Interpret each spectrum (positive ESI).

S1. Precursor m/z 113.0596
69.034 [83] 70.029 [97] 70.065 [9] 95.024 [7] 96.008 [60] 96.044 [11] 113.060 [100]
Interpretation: Composition C6H9O2+; not identified further. It comes off at 3.1 min.

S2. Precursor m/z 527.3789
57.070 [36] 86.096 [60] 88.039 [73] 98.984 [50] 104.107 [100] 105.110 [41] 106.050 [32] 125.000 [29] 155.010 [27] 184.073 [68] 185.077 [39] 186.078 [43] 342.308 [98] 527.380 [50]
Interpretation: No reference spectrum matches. No confident formula. By mass alone: 106.050 C3H8NO3+, 104.107 C5H14NO+, 88.039 C3H6NO2+, 86.096 C5H12N+, 57.070 C4H9+. Often a marker: 104.107 (choline); isomers are possible. It comes off at 3.1 min.

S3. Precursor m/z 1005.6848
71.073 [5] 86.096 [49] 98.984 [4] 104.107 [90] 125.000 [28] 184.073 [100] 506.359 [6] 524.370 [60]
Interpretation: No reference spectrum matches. No confident formula. By mass alone: 104.107 C5H14NO+, 86.096 C5H12N+. Often a marker: 104.107 (choline); isomers are possible. It comes off at 3.1 min.

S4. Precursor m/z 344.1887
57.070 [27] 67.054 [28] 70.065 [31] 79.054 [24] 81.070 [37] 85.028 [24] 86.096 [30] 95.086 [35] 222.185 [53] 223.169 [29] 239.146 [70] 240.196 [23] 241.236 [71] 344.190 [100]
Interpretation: Ion formula probably C17H30NO4S+. Estimated probability 0.69. It comes off at 2.8 min.
Peaks: 57.070 = C4H9+ | 67.054 = C5H7+ | 70.065 = C4H8N+ | 79.054 = C6H7+ | 81.070 = C6H9+ | 85.028 = C4H5O2+ | 86.096 = C5H12N+ | 95.086 = C7H11+ | 222.185 = C14H24NO+ | 223.169 = C14H23O2+ | 239.146 = C14H23OS+ | 240.196 = C14H26NO2+ | 344.190 = C17H30NO4S+ precursor

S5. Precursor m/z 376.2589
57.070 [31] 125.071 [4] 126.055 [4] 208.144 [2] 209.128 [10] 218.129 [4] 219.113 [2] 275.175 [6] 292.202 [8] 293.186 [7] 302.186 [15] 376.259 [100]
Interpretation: Likely CC(C)(C)C(=O)Nc1cc(NC(=O)C(C)(C)C)cc(NC(=O)C(C)(C)C)c1 (C21H33N3O3, [M+H]+). Class: Benzene and substituted derivatives. Estimated probability 0.75. It comes off at 2.9 min.
Peaks: 57.070 = C4H9+ (piece *C(C)(C)C) | 125.071 = C6H9N2O+ | 126.055 = C6H8NO2+ | 208.144 = C11H18N3O+ | 209.128 = C11H17N2O2+ | 218.129 = C12H16N3O+ | 219.113 = C12H15N2O2+ | 275.175 = C16H23N2O2+ (piece *c1cc(NC(=O)C(C)(C)C)cc(NC(=O)C(C)(C)C)c1) | 292.202 = C16H26N3O2+ (piece *Nc1cc(NC(=O)C(C)(C)C)cc(NC(=O)C(C)(C)C)c1) | 293.186 = C16H25N2O3+ (loss of C5H9N) | 302.186 = C17H24N3O2+ (loss of C4H10O) | 376.259 = C21H34N3O3+ precursor
Structure candidates for C21H33N3O3 [M+H]+, most likely first: CC(C)(C)C(=O)Nc1cc(NC(=O)C(C)(C)C)cc(NC(=O)C(C)(C)C)c1 75% | none of these 25%

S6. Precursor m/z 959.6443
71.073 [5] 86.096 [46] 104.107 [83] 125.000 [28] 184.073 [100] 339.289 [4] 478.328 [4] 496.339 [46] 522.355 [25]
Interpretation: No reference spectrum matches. No confident formula. By mass alone: 104.107 C5H14NO+, 86.096 C5H12N+. Often a marker: 104.107 (choline); isomers are possible. It comes off at 3.0 min.

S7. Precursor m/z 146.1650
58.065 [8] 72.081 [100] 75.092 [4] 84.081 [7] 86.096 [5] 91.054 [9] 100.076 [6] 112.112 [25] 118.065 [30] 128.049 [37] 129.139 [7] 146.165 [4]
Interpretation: Likely spermidine, NCCCCNCCCN or a close isomer (C7H19N3, [M+H]+). Class: Organonitrogen compounds. Estimated probability 0.88. It comes off at 2.8 min.
Peaks: 58.065 = C3H8N+ (loss of C4H12N2) | 72.081 = C4H10N+ (loss of C3H10N2) | 75.092 = C3H11N2+ (loss of C4H9N) | 86.096 = C5H12N+ (loss of C2H8N2) | 129.139 = C7H17N2+ (loss of NH3) | 146.165 = C7H20N3+ precursor
Structure candidates for C7H19N3 [M+H]+, most likely first: spermidine, NCCCCNCCCN 48% | none of these 52%

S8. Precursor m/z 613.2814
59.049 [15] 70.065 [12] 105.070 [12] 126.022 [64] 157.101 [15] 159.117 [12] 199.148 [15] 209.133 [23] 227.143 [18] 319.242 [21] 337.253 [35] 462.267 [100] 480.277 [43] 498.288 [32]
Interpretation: Composition C26H49N2O10S2+; not identified further. Class: Steroids and steroid derivatives. Estimated probability 0.97. It comes off at 2.8 min.
Peaks: 59.049 = C3H7O+ | 70.065 = C4H8N+ | 105.070 = C8H9+ | 126.022 = C2H8NO3S+ | 157.101 = C12H13+ | 159.117 = C12H15+ | 199.148 = C15H19+ | 227.143 = C16H19O+

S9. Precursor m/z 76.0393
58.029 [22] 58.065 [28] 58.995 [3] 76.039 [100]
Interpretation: Ion C2H6NO2+, likely [M+H]+ of C2H5NO2; structure open. It comes off at 2.7 min.

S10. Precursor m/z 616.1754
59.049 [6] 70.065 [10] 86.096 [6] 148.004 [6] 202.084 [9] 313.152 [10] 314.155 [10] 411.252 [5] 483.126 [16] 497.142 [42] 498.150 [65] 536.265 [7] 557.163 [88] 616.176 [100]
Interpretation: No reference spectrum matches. No confident formula. By mass alone: 86.096 C5H12N+, 70.065 C4H8N+, 59.049 C3H7O+. It comes off at 2.8 min.

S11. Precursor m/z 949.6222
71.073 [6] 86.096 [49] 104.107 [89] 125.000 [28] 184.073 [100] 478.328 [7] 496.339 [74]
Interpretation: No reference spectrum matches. No confident formula. By mass alone: 104.107 C5H14NO+, 86.096 C5H12N+. Often a marker: 104.107 (choline); isomers are possible. It comes off at 3.0 min.

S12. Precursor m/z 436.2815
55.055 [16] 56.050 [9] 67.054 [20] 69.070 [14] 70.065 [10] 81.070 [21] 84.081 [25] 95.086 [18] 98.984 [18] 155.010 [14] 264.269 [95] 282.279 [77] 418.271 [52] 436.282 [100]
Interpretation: Likely the lipid LPE O-16:2 (C21H42NO6P, [M+H]+). Estimated probability 0.76. It comes off at 2.9 min.
Peaks: 55.055 = C4H7+ | 56.050 = C3H6N+ | 67.054 = C5H7+ | 69.070 = C5H9+ | 70.065 = C4H8N+ | 81.070 = C6H9+ | 84.081 = C5H10N+ | 95.086 = C7H11+ | 98.984 = H4O4P+ | 155.010 = C3H8O5P+ | 264.269 = C18H34N+ | 282.279 = C18H36NO+ | 418.271 = C21H41NO5P+ (loss of H2O) | 436.282 = C21H43NO6P+ precursor

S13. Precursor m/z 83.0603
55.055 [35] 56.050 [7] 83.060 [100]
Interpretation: Ion C4H7N2+, likely [M+H]+ of C4H6N2; structure open. It comes off at 3.0 min.

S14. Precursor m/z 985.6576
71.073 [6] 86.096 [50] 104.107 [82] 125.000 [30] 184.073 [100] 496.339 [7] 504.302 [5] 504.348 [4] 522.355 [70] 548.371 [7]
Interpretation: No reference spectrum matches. No confident formula. By mass alone: 104.107 C5H14NO+, 86.096 C5H12N+. Often a marker: 104.107 (choline); isomers are possible. It comes off at 3.0 min.

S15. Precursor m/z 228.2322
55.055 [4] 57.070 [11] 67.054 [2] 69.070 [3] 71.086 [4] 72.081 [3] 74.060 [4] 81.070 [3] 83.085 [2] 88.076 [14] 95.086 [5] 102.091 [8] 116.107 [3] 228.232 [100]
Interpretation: [M+H]+ of C14H29NO; a weak lead is Tetradecanamide, CCCCCCCCCCCCCC(N)=O or something close to it. Estimated probability 0.63. It comes off at 3.1 min.
Peaks: 55.055 = C4H7+ | 57.070 = C4H9+ | 67.054 = C5H7+ | 69.070 = C5H9+ | 71.086 = C5H11+ | 72.081 = C4H10N+ | 74.060 = C3H8NO+ | 81.070 = C6H9+ | 83.085 = C6H11+ | 88.076 = C4H10NO+ | 95.086 = C7H11+ | 102.091 = C5H12NO+ | 116.107 = C6H14NO+ | 228.232 = C14H30NO+ precursor
Structure candidates for C14H29NO [M+H]+, most likely first: Tetradecanamide, CCCCCCCCCCCCCC(N)=O 63% | none of these 37%

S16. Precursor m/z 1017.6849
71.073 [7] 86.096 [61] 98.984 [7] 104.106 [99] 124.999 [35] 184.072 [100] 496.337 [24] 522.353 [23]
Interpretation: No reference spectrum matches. No confident formula. By mass alone: 104.106 C5H14NO+, 86.096 C5H12N+. Often a marker: 104.106 (choline); isomers are possible. It comes off at 3.0 min.

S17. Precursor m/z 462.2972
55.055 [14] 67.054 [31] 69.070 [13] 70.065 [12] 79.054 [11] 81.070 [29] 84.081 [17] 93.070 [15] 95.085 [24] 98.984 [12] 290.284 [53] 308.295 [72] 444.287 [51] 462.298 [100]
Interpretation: Likely the lipid LPE O-18:3 (C23H44NO6P, [M+H]+). Estimated probability 0.85. It comes off at 3.0 min.
Peaks: 55.055 = C4H7+ | 67.054 = C5H7+ | 69.070 = C5H9+ | 70.065 = C4H8N+ | 79.054 = C6H7+ | 81.070 = C6H9+ | 84.081 = C5H10N+ | 93.070 = C7H9+ | 95.085 = C7H11+ | 98.984 = H4O4P+ | 290.284 = C20H36N+ | 308.295 = C20H38NO+ | 444.287 = C23H43NO5P+ (loss of H2O) | 462.298 = C23H45NO6P+ precursor

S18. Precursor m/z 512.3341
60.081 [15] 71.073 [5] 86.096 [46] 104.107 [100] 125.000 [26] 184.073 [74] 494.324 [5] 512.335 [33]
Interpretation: A weak lead: LPC 16:0;O, C24H50NO8P, [M+H]+. Estimated probability 0.98. It comes off at 2.9 min.
Peaks: 60.081 = C3H10N+ | 86.096 = C5H12N+ | 104.107 = C5H14NO+ | 125.000 = C2H6O4P+ | 184.073 = C5H15NO4P+ | 494.324 = C24H49NO7P+ (loss of H2O) | 512.335 = C24H51NO8P+ precursor

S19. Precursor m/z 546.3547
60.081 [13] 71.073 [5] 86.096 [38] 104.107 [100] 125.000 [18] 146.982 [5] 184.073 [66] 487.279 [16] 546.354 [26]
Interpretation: A weak lead: LPC 20:3, C28H52NO7P, [M+H]+. Estimated probability 0.62. It comes off at 3.1 min.
Peaks: 60.081 = C3H10N+ | 86.096 = C5H12N+ | 104.107 = C5H14NO+ | 125.000 = C2H6O4P+ | 184.073 = C5H15NO4P+ | 546.354 = C28H53NO7P+ precursor

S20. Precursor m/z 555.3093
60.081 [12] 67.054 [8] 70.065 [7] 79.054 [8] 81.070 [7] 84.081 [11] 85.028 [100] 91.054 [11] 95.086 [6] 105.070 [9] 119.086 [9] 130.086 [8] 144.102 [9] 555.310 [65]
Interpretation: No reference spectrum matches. Ranked ion formulas (unconfirmed): C28H47N2O7S+ 0.73. Assuming C28H47N2O7S+: assigned ions: 144.102 C7H14NO2+, 130.086 C6H12NO2+, 119.086 C9H11+, 105.070 C8H9+, 95.086 C7H11+, 91.054 C7H7+, 85.028 C4H5O2+, 84.081 C5H10N+, 81.070 C6H9+, 79.054 C6H7+, 70.065 C4H8N+, 67.054 C5H7+, 60.081 C3H10N+. It comes off at 2.8 min.

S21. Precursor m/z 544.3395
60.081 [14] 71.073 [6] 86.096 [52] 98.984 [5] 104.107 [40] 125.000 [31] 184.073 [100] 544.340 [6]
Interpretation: Ion formula probably C26H52NNaO7P+. This ion alone may not settle the call. Estimated probability 0.85. It comes off at 2.9 min.
Peaks: 60.081 = C3H10N+ | 86.096 = C5H12N+ | 104.107 = C5H14NO+ | 544.340 = C26H52NNaO7P+ precursor

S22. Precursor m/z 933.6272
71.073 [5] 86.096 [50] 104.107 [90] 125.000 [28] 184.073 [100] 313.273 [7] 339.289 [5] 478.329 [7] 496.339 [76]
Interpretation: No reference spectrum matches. No confident formula. By mass alone: 104.107 C5H14NO+, 86.096 C5H12N+. Often a marker: 104.107 (choline); isomers are possible. It comes off at 3.0 min.

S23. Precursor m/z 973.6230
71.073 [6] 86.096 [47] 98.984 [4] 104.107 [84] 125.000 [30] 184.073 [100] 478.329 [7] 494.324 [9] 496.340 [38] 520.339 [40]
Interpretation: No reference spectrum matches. No confident formula. By mass alone: 104.107 C5H14NO+, 86.096 C5H12N+. Often a marker: 104.107 (choline); isomers are possible. It comes off at 3.0 min.

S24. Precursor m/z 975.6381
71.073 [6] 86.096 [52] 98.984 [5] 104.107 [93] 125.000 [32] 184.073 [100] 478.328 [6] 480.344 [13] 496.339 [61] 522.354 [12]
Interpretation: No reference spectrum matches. No confident formula. By mass alone: 104.107 C5H14NO+, 86.096 C5H12N+. Often a marker: 104.107 (choline); isomers are possible. It comes off at 3.0 min.

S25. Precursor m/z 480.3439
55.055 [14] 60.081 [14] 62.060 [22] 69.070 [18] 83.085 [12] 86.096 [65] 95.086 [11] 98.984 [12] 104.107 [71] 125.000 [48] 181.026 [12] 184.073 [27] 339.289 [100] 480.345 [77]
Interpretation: Likely the lipid LPC O-16:1 (C24H50NO6P, [M+H]+). Estimated probability 0.85. It comes off at 3.0 min.
Peaks: 55.055 = C4H7+ | 60.081 = C3H10N+ | 62.060 = C2H8NO+ | 69.070 = C5H9+ | 83.085 = C6H11+ | 86.096 = C5H12N+ | 95.086 = C7H11+ | 98.984 = H4O4P+ | 104.107 = C5H14NO+ | 125.000 = C2H6O4P+ | 181.026 = C5H10O5P+ | 184.073 = C5H15NO4P+ | 339.289 = C21H39O3+ | 480.345 = C24H51NO6P+ precursor

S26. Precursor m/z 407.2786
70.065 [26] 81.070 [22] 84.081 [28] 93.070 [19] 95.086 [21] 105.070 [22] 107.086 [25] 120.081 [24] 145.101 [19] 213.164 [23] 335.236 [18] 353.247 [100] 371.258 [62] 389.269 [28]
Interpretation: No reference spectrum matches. No confident formula. Precursor loses H2O to 389.269, 2 H2O to 371.258, 3 H2O to 353.247. By mass alone: 145.101 C11H13+, 120.081 C8H10N+, 107.086 C8H11+, 105.070 C8H9+, 95.086 C7H11+, 93.070 C7H9+, 84.081 C5H10N+, 81.070 C6H9+, 70.065 C4H8N+. Often a marker: 120.081 (phenylalanine immonium), 84.081 (lysine or pipecolate immonium), 70.065 (proline immonium); isomers are possible. It comes off at 2.7 min.

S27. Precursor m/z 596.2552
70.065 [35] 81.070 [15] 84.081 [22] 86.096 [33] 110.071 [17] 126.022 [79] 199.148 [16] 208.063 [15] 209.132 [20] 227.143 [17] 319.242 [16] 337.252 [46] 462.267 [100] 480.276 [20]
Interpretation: Ion formula probably C26H46NO10S2+. Class: Steroids and steroid derivatives. Estimated probability 0.90. It comes off at 2.7 min.
Peaks: 70.065 = C4H8N+ | 81.070 = C6H9+ | 84.081 = C5H10N+ | 86.096 = C5H12N+ | 126.022 = C2H8NO3S+ | 199.148 = C15H19+ | 208.063 = C7H14NO4S+ | 209.132 = C16H17+ | 227.143 = C16H19O+ | 319.242 = C24H31+ | 337.252 = C24H33O+

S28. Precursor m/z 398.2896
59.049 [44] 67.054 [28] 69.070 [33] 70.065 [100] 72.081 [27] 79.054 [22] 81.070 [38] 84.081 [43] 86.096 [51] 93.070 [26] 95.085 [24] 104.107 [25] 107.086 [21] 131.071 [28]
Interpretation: Ion formula probably C22H40NO5+. Estimated probability 0.88. It comes off at 2.7 min.
Peaks: 59.049 = C3H7O+ | 67.054 = C5H7+ | 69.070 = C5H9+ | 79.054 = C6H7+ | 81.070 = C6H9+ | 93.070 = C7H9+ | 95.085 = C7H11+ | 107.086 = C8H11+ | 131.071 = C6H11O3+

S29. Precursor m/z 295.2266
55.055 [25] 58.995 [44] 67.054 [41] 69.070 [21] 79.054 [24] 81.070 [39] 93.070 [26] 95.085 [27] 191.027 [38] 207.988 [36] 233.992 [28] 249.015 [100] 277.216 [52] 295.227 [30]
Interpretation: Composition C18H31O3+; not identified further. Estimated probability 1.00. It comes off at 2.8 min.
Peaks: 55.055 = C4H7+ | 67.054 = C5H7+ | 69.070 = C5H9+ | 79.054 = C6H7+ | 81.070 = C6H9+ | 93.070 = C7H9+ | 95.085 = C7H11+ | 277.216 = C18H29O2+ (loss of H2O) | 295.227 = C18H31O3+ precursor

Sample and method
Species: Mus musculus
Acquired on: Q Exactive
Method: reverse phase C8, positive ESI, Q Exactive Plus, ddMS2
Material: large intestine tissue
Treatment: Trypanosoma cruzi infection
Time: 89 days post infection
Setting: 5 cm from anus
Health: Chagas disease
Dataset: Mice GIMap Large-Intestine Positive
Accession: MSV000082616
